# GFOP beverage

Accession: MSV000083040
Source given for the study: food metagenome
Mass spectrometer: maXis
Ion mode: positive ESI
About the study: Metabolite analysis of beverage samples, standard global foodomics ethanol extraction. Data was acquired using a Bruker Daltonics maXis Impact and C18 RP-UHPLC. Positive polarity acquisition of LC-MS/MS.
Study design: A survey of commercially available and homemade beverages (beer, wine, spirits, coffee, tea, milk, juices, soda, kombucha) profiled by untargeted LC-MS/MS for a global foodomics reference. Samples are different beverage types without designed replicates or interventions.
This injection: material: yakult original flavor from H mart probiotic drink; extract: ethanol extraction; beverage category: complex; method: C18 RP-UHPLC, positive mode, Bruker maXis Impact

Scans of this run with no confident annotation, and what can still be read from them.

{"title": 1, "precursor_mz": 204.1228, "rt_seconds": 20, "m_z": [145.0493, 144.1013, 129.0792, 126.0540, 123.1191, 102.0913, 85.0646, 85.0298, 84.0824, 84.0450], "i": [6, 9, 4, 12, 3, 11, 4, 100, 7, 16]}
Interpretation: Ion formula C9H18NO4+; adduct and structure open.

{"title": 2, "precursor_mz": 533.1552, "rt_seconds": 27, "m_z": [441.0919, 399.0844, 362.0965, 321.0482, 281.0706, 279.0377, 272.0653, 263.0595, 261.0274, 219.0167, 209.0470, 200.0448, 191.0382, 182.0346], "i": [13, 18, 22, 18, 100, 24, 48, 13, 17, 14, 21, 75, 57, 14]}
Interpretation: Mass differences fit C12H20O10 to 209.0470.

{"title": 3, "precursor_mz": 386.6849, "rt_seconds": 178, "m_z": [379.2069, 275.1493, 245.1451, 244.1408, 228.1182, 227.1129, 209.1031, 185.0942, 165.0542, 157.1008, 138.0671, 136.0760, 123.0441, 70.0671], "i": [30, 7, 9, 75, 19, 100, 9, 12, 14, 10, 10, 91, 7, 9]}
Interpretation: Fragments with one fitting formula: 157.1008 C12H13+.

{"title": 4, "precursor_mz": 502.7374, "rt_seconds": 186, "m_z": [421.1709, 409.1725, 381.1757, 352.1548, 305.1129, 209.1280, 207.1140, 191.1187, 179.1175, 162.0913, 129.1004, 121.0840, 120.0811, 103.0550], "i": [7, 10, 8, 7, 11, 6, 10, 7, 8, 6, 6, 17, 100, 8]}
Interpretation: Fragments with one fitting formula: 120.0811 C8H10N+, 103.0550 C8H7+. Often a marker: 120.0811 (phenylalanine immonium); isomers are possible.

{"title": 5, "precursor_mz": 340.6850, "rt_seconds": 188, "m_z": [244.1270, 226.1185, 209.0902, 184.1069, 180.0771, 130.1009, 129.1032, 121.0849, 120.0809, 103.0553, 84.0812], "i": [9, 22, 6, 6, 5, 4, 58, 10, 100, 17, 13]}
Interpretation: Fragments with one fitting formula: 129.1032 C6H13N2O+, 120.0809 C8H10N+, 103.0553 C8H7+, 84.0812 C5H10N+. Often a marker: 120.0809 (phenylalanine immonium); isomers are possible.

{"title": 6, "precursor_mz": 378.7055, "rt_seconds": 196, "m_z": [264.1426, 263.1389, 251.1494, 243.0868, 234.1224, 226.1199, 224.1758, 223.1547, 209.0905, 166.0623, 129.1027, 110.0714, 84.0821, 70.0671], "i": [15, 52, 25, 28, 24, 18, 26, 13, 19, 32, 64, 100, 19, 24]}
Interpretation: Unassigned.

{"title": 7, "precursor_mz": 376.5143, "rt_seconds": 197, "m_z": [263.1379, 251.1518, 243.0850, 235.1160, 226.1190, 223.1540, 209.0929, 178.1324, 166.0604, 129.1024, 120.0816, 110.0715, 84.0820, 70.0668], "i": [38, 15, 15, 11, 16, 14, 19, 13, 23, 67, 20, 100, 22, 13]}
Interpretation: Fragments with one fitting formula: 120.0816 C8H10N+, 84.0820 C5H10N+. Often a marker: 120.0816 (phenylalanine immonium), 84.0820 (lysine or pipecolate immonium); isomers are possible.

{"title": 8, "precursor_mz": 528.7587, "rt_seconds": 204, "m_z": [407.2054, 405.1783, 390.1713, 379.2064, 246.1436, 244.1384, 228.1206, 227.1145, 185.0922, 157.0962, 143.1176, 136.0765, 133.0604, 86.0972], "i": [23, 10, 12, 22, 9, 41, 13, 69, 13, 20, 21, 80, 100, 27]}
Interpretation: Fragments with one fitting formula: 136.0765 C8H10NO+, 86.0972 C5H12N+. Often a marker: 136.0765 (tyrosine immonium), 86.0972 (leucine or isoleucine immonium); isomers are possible.

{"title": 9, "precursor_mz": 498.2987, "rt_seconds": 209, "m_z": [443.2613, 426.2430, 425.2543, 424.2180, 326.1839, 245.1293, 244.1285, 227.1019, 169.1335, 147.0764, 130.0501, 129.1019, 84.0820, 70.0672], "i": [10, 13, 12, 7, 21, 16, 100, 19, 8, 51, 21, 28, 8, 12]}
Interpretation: Fragments with one fitting formula: 130.0501 C5H8NO3+, 84.0820 C5H10N+.

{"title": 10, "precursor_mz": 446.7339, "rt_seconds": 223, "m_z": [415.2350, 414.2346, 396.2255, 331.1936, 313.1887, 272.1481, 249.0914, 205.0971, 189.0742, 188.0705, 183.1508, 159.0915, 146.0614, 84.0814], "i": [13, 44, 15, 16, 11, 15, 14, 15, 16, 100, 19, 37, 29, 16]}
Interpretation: Fragments with one fitting formula: 159.0915 C10H11N2+, 84.0814 C5H10N+. Often a marker: 159.0915 (tryptophan immonium), 84.0814 (lysine or pipecolate immonium); isomers are possible.

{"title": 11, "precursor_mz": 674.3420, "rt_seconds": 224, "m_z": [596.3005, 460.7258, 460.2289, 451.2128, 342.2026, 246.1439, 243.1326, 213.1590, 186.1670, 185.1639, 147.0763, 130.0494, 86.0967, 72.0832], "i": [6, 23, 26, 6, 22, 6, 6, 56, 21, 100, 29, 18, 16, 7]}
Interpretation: Fragments with one fitting formula: 147.0763 C5H11N2O3+, 130.0494 C5H8NO3+, 86.0967 C5H12N+. Often a marker: 86.0967 (leucine or isoleucine immonium); isomers are possible.

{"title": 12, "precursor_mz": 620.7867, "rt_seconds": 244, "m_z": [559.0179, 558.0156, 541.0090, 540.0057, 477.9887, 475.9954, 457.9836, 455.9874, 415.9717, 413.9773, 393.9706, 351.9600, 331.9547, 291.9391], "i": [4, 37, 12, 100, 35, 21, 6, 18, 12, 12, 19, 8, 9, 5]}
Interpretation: Reads as inorganic or metal-containing ion. Estimated probability 0.80.

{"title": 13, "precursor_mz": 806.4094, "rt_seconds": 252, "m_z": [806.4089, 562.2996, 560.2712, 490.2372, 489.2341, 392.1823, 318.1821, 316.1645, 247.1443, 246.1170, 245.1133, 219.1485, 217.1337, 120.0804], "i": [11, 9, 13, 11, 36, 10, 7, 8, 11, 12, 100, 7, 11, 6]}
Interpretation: Tentatively CC(NC(=O)C(NC(=O)C(N)Cc1ccccc1)C(C)C)C(=O)N1CCCC1C(=O)NC(Cc1ccccc1)C(=O)N1CCCC1C(=O)NC(CCC(=O)O)C(=O)O or a related isomer (C41H55N7O10, [M+H]+). Class: Carboxylic acids and derivatives. Estimated probability 0.60.
Structure candidates for C41H55N7O10 [M+H]+, most likely first: CC(NC(=O)C(NC(=O)C(N)Cc1ccccc1)C(C)C)C(=O)N1CCCC1C(=O)NC(Cc1ccccc1)C(=O)N1CCCC1C(=O)NC(CCC(=O)O)C(=O)O 0.60 | not listed 0.40
Peak formulas, by exact mass: 120.0804 C8H10N+ | 217.1337 C13H17N2O+ | 219.1485 C13H19N2O+ | 247.1443 C14H19N2O2+ | 316.1645 C17H22N3O3+ | 318.1821 C17H24N3O3+ | 806.4089 C41H56N7O10+ precursor

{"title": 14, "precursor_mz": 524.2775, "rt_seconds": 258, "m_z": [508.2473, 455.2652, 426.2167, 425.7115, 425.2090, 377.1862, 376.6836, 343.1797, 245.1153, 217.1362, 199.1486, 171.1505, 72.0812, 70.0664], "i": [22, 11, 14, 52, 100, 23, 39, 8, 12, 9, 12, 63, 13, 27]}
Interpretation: Fragments with one fitting formula: 171.1505 C9H19N2O+, 72.0812 C4H10N+.

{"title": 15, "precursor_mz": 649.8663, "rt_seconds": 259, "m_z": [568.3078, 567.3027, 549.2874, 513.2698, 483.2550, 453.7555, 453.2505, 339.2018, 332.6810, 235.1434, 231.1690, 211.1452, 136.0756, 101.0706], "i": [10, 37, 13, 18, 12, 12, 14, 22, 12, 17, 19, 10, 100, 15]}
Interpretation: Fragments with one fitting formula: 101.0706 C4H9N2O+.

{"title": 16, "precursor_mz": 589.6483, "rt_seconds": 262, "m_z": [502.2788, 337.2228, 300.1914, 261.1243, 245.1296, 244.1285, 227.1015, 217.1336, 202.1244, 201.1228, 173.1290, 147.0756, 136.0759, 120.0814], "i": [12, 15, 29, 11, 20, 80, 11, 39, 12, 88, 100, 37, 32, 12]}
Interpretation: Fragments with one fitting formula: 147.0756 C5H11N2O3+, 120.0814 C8H10N+.

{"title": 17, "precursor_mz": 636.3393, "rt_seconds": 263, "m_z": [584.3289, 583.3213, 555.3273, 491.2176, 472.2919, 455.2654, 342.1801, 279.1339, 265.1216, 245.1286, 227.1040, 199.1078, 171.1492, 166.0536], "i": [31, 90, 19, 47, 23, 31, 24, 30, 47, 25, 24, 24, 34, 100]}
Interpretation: Not annotated.

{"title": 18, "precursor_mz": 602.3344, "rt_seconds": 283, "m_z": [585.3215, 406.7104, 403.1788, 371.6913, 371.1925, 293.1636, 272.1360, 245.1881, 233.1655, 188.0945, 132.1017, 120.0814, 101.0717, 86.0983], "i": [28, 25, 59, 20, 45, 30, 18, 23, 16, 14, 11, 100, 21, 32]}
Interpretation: Fragments with one fitting formula: 120.0814 C8H10N+, 101.0717 C4H9N2O+. Often a marker: 120.0814 (phenylalanine immonium); isomers are possible.

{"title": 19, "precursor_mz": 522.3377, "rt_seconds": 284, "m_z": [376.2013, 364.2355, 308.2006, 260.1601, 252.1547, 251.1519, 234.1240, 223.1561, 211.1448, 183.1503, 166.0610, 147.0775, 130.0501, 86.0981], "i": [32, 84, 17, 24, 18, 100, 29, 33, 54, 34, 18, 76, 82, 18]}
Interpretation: Fragments with one fitting formula: 130.0501 C5H8NO3+.

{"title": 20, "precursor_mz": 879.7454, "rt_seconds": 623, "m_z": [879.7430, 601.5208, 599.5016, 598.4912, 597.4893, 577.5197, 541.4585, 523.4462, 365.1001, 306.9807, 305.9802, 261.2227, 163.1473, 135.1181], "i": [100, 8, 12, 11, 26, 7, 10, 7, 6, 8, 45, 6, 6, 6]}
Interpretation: Ion formula probably C57H99O6+.

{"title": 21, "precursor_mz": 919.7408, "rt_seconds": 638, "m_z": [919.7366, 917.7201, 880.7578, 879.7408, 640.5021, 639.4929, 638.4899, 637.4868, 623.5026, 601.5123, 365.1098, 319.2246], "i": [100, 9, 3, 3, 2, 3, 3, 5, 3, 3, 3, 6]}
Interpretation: Ion formula probably C57H100NaO7+. Class: Glycerolipids. Estimated probability 0.90.
Peak formulas, by exact mass: 637.4868 C41H65O5+ | 639.4929 C39H68NaO5+ | 919.7366 C57H100NaO7+ precursor

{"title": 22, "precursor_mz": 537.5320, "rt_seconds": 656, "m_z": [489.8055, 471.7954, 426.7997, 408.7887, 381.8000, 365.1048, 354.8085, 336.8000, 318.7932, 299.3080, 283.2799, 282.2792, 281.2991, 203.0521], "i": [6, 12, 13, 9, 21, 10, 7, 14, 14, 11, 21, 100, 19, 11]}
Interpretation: Tentatively N-[2-(hexadecanoylamino)ethyl]hexadecanamide, CCCCCCCCCCCCCCCC(=O)NCCNC(=O)CCCCCCCCCCCCCCC or a related isomer (C34H68N2O2, [M+H]+). Some main peaks are unassigned, so the spectrum may be mixed.

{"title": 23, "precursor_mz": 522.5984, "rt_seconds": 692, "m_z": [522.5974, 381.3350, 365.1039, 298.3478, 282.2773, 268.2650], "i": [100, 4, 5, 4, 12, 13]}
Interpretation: Ion formula probably C36H76N+.

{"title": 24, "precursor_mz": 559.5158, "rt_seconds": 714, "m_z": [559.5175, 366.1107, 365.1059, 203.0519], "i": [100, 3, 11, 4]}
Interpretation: Ion formula probably C34H68N2NaO2+. Another ion of the same compound would help confirm this.

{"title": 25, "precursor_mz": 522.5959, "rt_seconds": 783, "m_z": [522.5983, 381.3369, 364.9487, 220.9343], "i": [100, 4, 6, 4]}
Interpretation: Ion formula probably C36H76N+.
